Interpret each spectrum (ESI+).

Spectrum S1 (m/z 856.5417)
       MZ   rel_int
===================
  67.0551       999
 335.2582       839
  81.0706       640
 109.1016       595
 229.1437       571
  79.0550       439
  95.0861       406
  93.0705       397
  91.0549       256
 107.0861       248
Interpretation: Small ions: 109.1016 C8H13+, 107.0861 C8H11+, 95.0861 C7H11+, 93.0705 C7H9+, 91.0549 C7H7+. Possible markers: 91.0549 (benzyl or tropylium). Energy setting: 27.5.

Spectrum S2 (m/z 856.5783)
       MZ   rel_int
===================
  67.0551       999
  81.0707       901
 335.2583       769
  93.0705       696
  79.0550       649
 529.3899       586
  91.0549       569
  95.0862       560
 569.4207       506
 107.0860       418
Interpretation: Small ions: 107.0860 C8H11+, 95.0862 C7H11+, 93.0705 C7H9+, 91.0549 C7H7+. Possible markers: 91.0549 (benzyl or tropylium). Energy setting: 27.5.

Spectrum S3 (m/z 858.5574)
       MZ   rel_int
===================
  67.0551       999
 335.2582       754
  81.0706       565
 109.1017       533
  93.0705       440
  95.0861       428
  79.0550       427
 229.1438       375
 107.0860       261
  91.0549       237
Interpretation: Small ions: 109.1017 C8H13+, 107.0860 C8H11+, 95.0861 C7H11+, 93.0705 C7H9+, 91.0549 C7H7+. Possible markers: 91.0549 (benzyl or tropylium). Energy setting: 27.5.

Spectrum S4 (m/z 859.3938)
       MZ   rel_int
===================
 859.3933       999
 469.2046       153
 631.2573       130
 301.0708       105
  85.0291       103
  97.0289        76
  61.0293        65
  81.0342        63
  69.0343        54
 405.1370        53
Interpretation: Small ions: 97.0289 C5H5O2+. Energy setting: 27.5.

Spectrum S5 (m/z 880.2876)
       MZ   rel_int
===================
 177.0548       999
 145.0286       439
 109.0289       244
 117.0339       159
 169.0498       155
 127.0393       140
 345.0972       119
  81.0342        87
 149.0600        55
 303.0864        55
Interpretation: Fragments: 177.0548 C10H9O3+, 145.0286 C9H5O2+, 117.0339 C8H5O+, 109.0289 C6H5O2+. [M+NH4]+ of C40H46O21; a weak lead is COc1cc(C=CC(=O)OCC2OC(COC(C)=O)(OC3OC(COC(C)=O)C(O)C(OC(C)=O)C3OC(C)=O)C(OC(=O)C=Cc3ccc(O)c(OC)c3)C2O)ccc1O or something close to it. Class: Carboxylic acids and derivatives. Confidence 0.53. Energy setting: 27.5.
Structure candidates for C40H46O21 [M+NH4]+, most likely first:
- COc1cc(C=CC(=O)OCC2OC(COC(C)=O)(OC3OC(COC(C)=O)C(OC(C)=O)C(O)C3OC(C)=O)C(OC(=O)C=Cc3ccc(O)c(OC)c3)C2O)ccc1O: 30%
- COc1cc(C=CC(=O)OCC2OC(COC(C)=O)(OC3OC(COC(C)=O)C(O)C(OC(C)=O)C3OC(C)=O)C(OC(=O)C=Cc3ccc(O)c(OC)c3)C2O)ccc1O: 19%
- COc1cc(C=CC(=O)OCC2OC(COC(C)=O)(OC3OC(COC(C)=O)C(OC(C)=O)C(OC(C)=O)C3O)C(OC(=O)C=Cc3ccc(O)c(OC)c3)C2O)ccc1O: 9%
- none of these: 42%

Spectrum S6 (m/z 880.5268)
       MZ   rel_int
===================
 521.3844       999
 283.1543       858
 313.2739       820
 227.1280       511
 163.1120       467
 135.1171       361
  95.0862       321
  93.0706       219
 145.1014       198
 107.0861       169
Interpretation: Fragments: 521.3844 C31H53O6+, 313.2739 C19H37O3+, 283.1543 C15H23O5+. Likely formula C43H74O17 ([M+NH4]+, ion C43H78NO17+). Confidence 0.76. Energy setting: 27.5.

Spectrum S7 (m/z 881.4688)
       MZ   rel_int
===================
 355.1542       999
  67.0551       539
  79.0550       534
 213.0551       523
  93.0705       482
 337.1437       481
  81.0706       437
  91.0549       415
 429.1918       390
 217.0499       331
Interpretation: Small ions: 93.0705 C7H9+, 91.0549 C7H7+. Possible markers: 91.0549 (benzyl or tropylium). Energy setting: 27.5.

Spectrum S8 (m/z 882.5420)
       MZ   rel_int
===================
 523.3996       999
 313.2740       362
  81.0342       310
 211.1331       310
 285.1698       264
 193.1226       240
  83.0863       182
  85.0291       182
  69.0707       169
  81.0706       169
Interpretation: Peaks explained: 523.3996 C31H55O6+, 313.2740 C19H37O3+, 211.1331 C12H19O3+, 81.0342 C5H5O+. Likely formula C43H76O17 ([M+NH4]+, ion C43H80NO17+). Confidence 0.81. Energy setting: 27.5.

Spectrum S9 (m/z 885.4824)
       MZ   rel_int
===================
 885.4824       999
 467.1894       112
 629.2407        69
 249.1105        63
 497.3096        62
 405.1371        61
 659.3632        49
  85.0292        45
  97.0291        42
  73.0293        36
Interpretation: Likely formula C43H74O17 ([M+Na]+, ion C43H74NaO17+). Confidence 0.81. Energy setting: 27.5.

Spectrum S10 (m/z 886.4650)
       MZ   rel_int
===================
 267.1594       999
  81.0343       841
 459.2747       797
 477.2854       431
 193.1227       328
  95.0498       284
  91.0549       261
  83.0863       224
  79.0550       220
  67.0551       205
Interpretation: Small ions: 95.0498 C6H7O+, 91.0549 C7H7+. Possible markers: 91.0549 (benzyl or tropylium). Energy setting: 27.5.

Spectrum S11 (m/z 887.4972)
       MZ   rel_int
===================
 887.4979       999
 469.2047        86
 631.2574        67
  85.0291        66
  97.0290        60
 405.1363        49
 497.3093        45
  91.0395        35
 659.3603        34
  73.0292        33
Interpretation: Fragment formulas: 631.2574 C27H44NaO15+, 497.3093 C25H46NaO8+, 469.2047 C21H34NaO10+, 97.0290 C5H5O2+, 91.0395 C3H7O3+, 85.0291 C4H5O2+. Likely formula C43H76O17 ([M+Na]+, ion C43H76NaO17+). Confidence 0.76. Energy setting: 27.5.

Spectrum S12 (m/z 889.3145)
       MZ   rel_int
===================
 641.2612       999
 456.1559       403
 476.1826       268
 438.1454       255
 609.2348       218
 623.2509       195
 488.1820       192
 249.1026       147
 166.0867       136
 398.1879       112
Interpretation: Small ions: 166.0867 C9H12NO2+. Energy setting: 27.5.

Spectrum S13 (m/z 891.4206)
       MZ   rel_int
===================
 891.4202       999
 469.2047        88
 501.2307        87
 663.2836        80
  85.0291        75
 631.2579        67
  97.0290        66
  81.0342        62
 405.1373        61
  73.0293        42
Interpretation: Small ions: 97.0290 C5H5O2+. Energy setting: 27.5.

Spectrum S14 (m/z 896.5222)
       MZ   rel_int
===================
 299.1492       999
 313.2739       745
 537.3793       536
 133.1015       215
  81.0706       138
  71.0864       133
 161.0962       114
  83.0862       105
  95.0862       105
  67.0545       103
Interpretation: Main product ions: 537.3793 C31H53O7+, 313.2739 C19H37O3+, 299.1492 C15H23O6+, 133.1015 C10H13+. Likely formula C43H74O18 ([M+NH4]+, ion C43H78NO18+). Confidence 0.90. Energy setting: 27.5.

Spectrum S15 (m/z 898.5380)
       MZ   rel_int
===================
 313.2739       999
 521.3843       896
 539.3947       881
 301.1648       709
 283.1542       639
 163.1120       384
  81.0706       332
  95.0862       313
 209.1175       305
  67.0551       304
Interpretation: Ion formula probably C43H80NO18+. Energy setting: 27.5.

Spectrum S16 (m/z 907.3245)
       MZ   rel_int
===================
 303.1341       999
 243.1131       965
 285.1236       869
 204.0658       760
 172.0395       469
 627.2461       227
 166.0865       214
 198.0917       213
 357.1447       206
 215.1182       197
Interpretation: Not annotated. Energy setting: 27.5.

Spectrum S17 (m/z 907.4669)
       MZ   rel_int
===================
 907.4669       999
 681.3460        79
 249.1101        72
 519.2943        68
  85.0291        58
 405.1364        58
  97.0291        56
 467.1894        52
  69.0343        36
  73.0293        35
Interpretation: Peaks explained: 681.3460 C33H54NaO13+, 519.2943 C27H44NaO8+, 405.1364 C15H26NaO11+, 249.1101 C12H18NaO4+, 97.0291 C5H5O2+, 85.0291 C4H5O2+. Likely formula C45H72O17 ([M+Na]+, ion C45H72NaO17+). Confidence 0.85. Energy setting: 27.5.

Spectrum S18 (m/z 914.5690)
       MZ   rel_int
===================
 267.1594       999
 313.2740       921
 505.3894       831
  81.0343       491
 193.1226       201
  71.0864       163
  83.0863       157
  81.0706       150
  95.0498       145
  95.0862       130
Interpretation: Small ions: 95.0862 C7H11+, 95.0498 C6H7O+. Energy setting: 27.5.

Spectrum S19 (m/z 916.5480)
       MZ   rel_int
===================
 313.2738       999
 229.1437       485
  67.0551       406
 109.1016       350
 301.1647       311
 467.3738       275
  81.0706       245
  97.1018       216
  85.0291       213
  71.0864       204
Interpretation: Small ions: 109.1016 C8H13+, 97.1018 C7H13+, 85.0291 C4H5O2+. Energy setting: 27.5.

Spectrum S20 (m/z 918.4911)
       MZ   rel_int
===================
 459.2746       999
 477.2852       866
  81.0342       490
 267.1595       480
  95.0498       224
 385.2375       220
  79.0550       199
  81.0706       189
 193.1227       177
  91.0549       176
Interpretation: Small ions: 95.0498 C6H7O+, 91.0549 C7H7+. Possible markers: 91.0549 (benzyl or tropylium). Energy setting: 27.5.

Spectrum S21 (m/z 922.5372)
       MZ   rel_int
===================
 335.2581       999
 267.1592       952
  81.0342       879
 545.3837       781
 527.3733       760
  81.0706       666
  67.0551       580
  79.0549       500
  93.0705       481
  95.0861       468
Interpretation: Small ions: 95.0861 C7H11+, 93.0705 C7H9+. Energy setting: 27.5.

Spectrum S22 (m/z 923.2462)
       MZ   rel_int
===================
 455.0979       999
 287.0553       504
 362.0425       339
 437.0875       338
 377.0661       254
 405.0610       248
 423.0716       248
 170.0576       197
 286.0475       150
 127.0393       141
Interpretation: Main product ions: 455.0979 C23H19O10+, 287.0553 C15H11O6+. Ion formula probably C41H47O24+. Confidence 0.57. Energy setting: 27.5.

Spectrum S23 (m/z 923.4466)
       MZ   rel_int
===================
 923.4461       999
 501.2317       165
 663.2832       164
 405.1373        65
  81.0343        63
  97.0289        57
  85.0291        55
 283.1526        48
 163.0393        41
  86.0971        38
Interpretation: Small ions: 97.0289 C5H5O2+, 86.0971 C5H12N+, 85.0291 C4H5O2+. Possible markers: 86.0971 (leucine or isoleucine immonium). Energy setting: 27.5.

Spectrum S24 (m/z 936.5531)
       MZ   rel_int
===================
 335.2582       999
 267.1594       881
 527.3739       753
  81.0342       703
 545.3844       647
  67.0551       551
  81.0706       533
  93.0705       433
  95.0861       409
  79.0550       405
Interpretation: Small ions: 95.0861 C7H11+, 93.0705 C7H9+. Energy setting: 27.5.

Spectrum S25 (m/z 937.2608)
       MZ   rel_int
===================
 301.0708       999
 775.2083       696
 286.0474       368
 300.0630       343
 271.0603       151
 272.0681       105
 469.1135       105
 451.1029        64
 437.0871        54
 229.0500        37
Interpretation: Fragments: 775.2083 C36H39O19+, 301.0708 C16H13O6+. Ion formula probably C42H49O24+. Confidence 0.59. Energy setting: 27.5.

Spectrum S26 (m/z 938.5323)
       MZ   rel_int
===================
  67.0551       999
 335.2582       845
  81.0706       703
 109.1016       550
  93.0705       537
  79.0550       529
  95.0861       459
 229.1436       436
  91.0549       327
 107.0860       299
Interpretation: Small ions: 109.1016 C8H13+, 107.0860 C8H11+, 95.0861 C7H11+, 93.0705 C7H9+, 91.0549 C7H7+. Possible markers: 91.0549 (benzyl or tropylium). Energy setting: 27.5.

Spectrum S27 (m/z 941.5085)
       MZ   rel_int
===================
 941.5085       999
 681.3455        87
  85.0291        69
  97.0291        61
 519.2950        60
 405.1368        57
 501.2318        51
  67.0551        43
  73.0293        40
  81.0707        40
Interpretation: Fragment formulas: 681.3455 C33H54NaO13+, 501.2318 C22H38NaO11+, 405.1368 C15H26NaO11+, 97.0291 C5H5O2+, 85.0291 C4H5O2+, 67.0551 C5H7+. Likely formula C46H78O18 ([M+Na]+, ion C46H78NaO18+). Confidence 0.75. Energy setting: 27.5.

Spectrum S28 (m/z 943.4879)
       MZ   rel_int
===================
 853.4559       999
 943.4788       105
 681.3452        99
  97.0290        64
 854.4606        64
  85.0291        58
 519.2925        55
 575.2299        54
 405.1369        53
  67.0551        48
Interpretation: Small ions: 97.0290 C5H5O2+, 85.0291 C4H5O2+. Energy setting: 27.5.

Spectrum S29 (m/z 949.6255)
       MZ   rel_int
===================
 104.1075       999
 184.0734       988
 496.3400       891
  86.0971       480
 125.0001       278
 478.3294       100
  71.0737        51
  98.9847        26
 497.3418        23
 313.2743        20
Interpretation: Small ions: 104.1075 C5H14NO+, 86.0971 C5H12N+. Possible markers: 104.1075 (choline). Energy setting: 27.5.

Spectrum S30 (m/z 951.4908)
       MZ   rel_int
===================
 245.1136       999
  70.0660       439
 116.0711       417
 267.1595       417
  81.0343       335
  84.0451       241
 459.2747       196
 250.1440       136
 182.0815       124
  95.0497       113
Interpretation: Small ions: 116.0711 C5H10NO2+, 95.0497 C6H7O+. Energy setting: 27.5.

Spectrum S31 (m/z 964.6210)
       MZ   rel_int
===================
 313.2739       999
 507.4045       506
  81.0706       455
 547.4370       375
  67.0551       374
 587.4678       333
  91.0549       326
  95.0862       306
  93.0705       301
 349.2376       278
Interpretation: Small ions: 95.0862 C7H11+, 93.0705 C7H9+, 91.0549 C7H7+. Possible markers: 91.0549 (benzyl or tropylium). Energy setting: 27.5.

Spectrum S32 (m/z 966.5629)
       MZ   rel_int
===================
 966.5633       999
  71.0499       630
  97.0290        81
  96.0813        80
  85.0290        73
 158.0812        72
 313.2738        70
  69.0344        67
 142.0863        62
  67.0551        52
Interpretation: Small ions: 158.0812 C7H12NO3+, 142.0863 C7H12NO2+, 97.0290 C5H5O2+, 96.0813 C6H10N+, 85.0290 C4H5O2+. Energy setting: 27.5.

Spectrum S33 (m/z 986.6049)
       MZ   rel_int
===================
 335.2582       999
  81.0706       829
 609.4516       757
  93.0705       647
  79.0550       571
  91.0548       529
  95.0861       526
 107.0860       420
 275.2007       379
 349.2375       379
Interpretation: Small ions: 107.0860 C8H11+, 95.0861 C7H11+, 93.0705 C7H9+, 91.0548 C7H7+. Possible markers: 91.0548 (benzyl or tropylium). Energy setting: 27.5.

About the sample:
Source given for the study: Juncus setchuensis
Instrument: Q Exactive
Project: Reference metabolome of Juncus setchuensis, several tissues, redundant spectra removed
